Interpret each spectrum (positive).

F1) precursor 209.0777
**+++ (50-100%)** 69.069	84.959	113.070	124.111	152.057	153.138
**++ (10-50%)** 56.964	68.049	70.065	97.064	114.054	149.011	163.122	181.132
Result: Small ions: 114.054 C5H8NO2+, 113.070 C5H9N2O+, 97.064 C6H9O+, 70.065 C4H8N+, 69.069 C5H9+, 68.049 C4H6N+. Possible markers: 70.065 (proline immonium). RT = 9.7 min

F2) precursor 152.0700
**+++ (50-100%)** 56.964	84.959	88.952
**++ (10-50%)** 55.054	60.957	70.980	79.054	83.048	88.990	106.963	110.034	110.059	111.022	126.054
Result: Tentative composition C8H10NO2+. Some main peaks are unassigned, so the spectrum may be mixed. RT = 9.7 min

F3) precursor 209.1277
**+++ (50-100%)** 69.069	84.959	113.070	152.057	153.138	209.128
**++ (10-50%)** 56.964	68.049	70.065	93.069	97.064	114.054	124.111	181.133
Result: Tentative composition C11H17N2O2+. Confidence 0.88. RT = 9.7 min.
Peak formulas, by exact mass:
  68.049 C4H6N+
  69.069 C5H9+
  70.065 C4H8N+
  93.069 C7H9+
  97.064 C6H9O+
  113.070 C5H9N2O+
  114.054 C5H8NO2+
  124.111 C8H14N+
  152.057 C7H8N2O2+•
  153.138 C9H17N2+
  181.133 C10H17N2O+
  209.128 precursor

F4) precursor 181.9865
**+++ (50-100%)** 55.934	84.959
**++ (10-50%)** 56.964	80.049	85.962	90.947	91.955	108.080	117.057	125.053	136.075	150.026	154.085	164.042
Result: Unassigned. RT = 9.7 min

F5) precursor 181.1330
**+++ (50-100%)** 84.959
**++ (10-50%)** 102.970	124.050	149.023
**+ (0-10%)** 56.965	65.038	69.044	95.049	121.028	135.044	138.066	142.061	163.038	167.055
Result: Tentative composition C10H17N2O+. Possibly formed in the source. Some main peaks are unassigned, so the spectrum may be mixed. RT = 9.7 min

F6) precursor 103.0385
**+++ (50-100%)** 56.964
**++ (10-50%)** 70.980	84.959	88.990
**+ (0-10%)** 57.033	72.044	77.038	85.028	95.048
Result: Tentative composition C4H7O3+. Possibly formed in the source. Some main peaks are unassigned, so the spectrum may be mixed. RT = 9.7 min

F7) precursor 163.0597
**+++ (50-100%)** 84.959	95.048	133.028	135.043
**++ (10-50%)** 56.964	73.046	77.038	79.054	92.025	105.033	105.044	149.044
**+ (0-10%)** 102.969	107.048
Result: Tentative composition C6H11O5+. RT = 9.8 min

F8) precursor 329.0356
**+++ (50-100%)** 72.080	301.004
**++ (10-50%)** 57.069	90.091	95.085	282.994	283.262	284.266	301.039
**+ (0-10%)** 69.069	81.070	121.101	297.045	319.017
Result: Mass differences fit CO to 301.039, C2H4 to 301.004. Small ions: 121.101 C9H13+, 95.085 C7H11+, 90.091 C4H12NO+, 81.070 C6H9+, 72.080 C4H10N+, 69.069 C5H9+, 57.069 C4H9+. RT = 9.8 min

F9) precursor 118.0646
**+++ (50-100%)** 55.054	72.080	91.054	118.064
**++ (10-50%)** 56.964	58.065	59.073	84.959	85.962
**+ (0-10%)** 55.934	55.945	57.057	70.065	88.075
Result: Tentative composition C8H8N+. RT = 9.8 min

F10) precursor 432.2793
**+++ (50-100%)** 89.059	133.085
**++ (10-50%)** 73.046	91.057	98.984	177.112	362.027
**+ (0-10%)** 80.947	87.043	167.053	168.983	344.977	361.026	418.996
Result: Tentative composition C18H42NO10+. Another ion of the same compound would help confirm this. Confidence 0.74. RT = 9.8 min.
Peak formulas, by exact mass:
  87.043 C4H7O2+
  89.059 C4H9O2+
  133.085 C6H13O3+
  167.053 C5H11O6+
  177.112 C8H17O4+

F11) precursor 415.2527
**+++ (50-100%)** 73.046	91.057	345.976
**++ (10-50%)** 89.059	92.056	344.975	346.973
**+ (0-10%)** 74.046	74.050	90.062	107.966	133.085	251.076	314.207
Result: Tentative composition C18H39O10+. Some main peaks are unassigned, so the spectrum may be mixed. RT = 9.8 min

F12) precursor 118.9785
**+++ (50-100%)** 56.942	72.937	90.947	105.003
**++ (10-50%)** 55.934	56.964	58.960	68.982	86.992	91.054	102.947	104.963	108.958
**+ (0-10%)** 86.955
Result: Likely iron adduct ion: FeC2H7O2+. Confidence 0.97. RT = 9.8 min

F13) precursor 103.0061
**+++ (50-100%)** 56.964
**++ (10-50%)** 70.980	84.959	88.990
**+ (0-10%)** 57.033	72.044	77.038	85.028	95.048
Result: Likely inorganic or metal-containing ion. Confidence 0.80. RT = 9.8 min

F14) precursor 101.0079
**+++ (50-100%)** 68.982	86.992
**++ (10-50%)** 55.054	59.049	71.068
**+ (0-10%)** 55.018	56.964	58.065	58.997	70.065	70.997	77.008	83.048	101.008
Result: Likely magnesium adduct ion: MgC2H5O3+. Confidence 0.97. RT = 9.8 min

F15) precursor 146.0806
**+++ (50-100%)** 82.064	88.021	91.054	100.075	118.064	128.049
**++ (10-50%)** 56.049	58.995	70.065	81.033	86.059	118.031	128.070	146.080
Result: Tentative composition C6H12NO3+. Confidence 0.51. RT = 9.8 min.
Peak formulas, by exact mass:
  56.049 C3H6N+
  70.065 C4H8N+
  81.033 C5H5O+
  82.064 C5H8N+
  86.059 C4H8NO+
  100.075 C5H10NO+
  128.070 C6H10NO2+
  146.080 precursor

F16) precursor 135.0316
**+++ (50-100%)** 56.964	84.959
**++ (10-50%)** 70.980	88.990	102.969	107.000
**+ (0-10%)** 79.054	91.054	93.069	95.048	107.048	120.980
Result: Mass differences fit C2H4 to 107.000, C2H6O to 88.990. RT = 9.8 min

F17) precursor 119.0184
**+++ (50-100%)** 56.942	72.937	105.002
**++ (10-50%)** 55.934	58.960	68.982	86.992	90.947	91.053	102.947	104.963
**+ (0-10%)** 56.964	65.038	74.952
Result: Likely inorganic or metal-containing ion. Confidence 0.80. RT = 9.8 min

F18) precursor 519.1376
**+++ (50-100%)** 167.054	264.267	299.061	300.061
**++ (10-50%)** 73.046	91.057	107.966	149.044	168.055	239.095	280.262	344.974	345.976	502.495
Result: Likely siloxane background ion. A better scan would help confirm this. Confidence 0.93. RT = 9.8 min

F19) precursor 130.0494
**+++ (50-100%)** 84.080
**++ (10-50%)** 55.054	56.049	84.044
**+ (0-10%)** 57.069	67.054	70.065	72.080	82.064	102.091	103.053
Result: Likely formula C5H7NO3 ([M+H]+, ion C5H8NO3+). Some main peaks are unassigned, so the spectrum may be mixed. RT = 9.8 min

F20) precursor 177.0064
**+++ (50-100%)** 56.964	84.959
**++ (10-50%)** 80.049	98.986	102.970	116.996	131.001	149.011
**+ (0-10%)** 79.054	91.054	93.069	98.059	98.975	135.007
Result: Likely calcium adduct ion: CaC4H9O5+. Confidence 0.90. RT = 9.8 min

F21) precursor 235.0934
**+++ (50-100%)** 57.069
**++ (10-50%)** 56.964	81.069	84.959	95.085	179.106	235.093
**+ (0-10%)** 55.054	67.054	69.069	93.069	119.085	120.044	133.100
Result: Likely formula C11H16O4 ([M+Na]+, ion C11H16NaO4+). Confidence 0.85. RT = 9.8 min.
Peak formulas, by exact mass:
  55.054 C4H7+
  57.069 C4H9+
  67.054 C5H7+
  69.069 C5H9+
  81.069 C6H9+
  93.069 C7H9+
  95.085 C7H11+
  119.085 C9H11+
  133.100 C10H13+
  235.093 precursor

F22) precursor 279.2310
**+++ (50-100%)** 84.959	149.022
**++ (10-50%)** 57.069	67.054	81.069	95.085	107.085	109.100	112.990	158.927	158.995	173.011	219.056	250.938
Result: Tentative composition C18H31O2+. Some main peaks are unassigned, so the spectrum may be mixed. RT = 9.8 min

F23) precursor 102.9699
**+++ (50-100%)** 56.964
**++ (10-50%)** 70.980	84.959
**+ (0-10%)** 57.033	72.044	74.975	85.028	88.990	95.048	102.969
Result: Likely calcium adduct ion: CaCH3O3+. Confidence 0.91. RT = 9.8 min

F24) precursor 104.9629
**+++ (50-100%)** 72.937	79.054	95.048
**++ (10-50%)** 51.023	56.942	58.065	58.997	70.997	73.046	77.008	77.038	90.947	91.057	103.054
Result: Mass differences fit CH4O to 72.937. RT = 9.8 min

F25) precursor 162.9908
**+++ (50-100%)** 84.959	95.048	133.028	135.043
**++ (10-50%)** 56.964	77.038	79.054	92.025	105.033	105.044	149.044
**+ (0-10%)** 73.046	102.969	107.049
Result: Likely calcium adduct ion: CaC3H7O5+. Confidence 0.51. RT = 9.9 min

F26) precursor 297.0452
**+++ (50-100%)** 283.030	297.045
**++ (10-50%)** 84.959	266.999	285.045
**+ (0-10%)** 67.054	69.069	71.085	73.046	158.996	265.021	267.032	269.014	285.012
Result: Small ions: 71.085 C5H11+, 69.069 C5H9+, 67.054 C5H7+. RT = 9.9 min

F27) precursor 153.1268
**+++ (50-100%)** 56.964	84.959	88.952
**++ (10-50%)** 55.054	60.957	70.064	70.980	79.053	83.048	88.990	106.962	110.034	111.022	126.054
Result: Small ions: 83.048 C5H7O+, 79.053 C6H7+, 55.054 C4H7+. RT = 9.9 min

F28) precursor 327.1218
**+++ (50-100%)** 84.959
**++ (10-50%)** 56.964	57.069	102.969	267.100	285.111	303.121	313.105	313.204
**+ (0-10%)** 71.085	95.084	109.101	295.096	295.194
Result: Mass differences fit C2H2O to 285.111, C2H4O2 to 267.100. Small ions: 95.084 C7H11+, 71.085 C5H11+, 57.069 C4H9+. RT = 9.9 min

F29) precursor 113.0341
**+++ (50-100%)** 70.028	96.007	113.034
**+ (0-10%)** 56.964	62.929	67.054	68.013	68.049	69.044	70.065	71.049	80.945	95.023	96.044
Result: Tentatively Uracil, O=c1cc[nH]c(=O)[nH]1 (C4H4N2O2, [M+H]+). Likely class: Diazines. Confidence 0.61. RT = 9.9 min.
Peak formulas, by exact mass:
  68.013 C3H2NO+
  69.044 C3H5N2+
  70.028 C3H4NO+
  95.023 C4H3N2O+
  96.007 C4H2NO2+
  113.034 precursor
Structure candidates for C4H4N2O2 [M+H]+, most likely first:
  Uracil, O=c1cc[nH]c(=O)[nH]1: 0.61
  other: 0.39

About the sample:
Organism: Homo sapiens
Instrument: Orbitrap Fusion Lumos
Material: plasma (NIST SRM 1950)
Method: C18 HSS T3, positive mode
Extract: cold ethanol protein precipitation
Project: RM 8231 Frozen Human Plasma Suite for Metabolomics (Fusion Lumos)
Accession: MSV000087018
